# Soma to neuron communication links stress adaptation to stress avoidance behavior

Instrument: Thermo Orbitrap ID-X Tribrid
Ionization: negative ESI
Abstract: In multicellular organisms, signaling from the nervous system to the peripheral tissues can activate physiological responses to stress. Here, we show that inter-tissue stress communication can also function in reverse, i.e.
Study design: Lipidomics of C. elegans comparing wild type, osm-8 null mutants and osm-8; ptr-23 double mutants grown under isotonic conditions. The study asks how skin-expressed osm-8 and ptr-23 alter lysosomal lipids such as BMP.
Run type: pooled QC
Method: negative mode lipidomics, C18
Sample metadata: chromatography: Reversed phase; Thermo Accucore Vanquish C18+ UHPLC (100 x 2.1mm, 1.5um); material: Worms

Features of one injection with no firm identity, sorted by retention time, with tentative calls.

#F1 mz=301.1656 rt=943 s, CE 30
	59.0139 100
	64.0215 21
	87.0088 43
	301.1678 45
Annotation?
Tentative composition C15H25O6-. The spectrum may be mixed.

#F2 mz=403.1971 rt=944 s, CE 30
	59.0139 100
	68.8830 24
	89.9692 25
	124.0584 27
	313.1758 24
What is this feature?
The ion is C19H31O9-. A better scan would help confirm this. Much of the strong signal is not assigned to this ion. The spectrum may be mixed.

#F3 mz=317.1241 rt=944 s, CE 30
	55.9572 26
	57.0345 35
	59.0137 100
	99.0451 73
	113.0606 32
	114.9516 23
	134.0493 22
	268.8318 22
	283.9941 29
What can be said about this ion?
Tentative composition C14H21O8-. The spectrum may be mixed.

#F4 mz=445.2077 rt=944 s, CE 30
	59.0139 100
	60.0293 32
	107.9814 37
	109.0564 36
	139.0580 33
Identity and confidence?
Tentative composition C21H33O10-. A better scan would help confirm this. The spectrum may be mixed.

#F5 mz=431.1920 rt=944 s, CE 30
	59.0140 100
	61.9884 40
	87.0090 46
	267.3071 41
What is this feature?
Tentative composition C20H31O10-. A better scan would help confirm this. The spectrum may be mixed.

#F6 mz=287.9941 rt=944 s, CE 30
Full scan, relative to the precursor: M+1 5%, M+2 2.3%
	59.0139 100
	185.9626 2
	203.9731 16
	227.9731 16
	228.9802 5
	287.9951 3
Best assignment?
Tentative formulas, best first: C8H8N3O5P2- (score 0.67, explains 90%). Top candidate: [M-H]- of C8H9N3O5P2. Losses from the precursor: C2H4O2 to 227.9731.

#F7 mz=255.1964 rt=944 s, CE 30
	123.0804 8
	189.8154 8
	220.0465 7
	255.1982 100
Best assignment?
The ion is C15H27O3-. A better scan would help confirm this. The spectrum may be mixed.

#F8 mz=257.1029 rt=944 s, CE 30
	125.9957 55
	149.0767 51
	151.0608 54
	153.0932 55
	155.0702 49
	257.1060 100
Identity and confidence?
The ion is C12H17O6-. A better scan would help confirm this. The spectrum may be mixed.
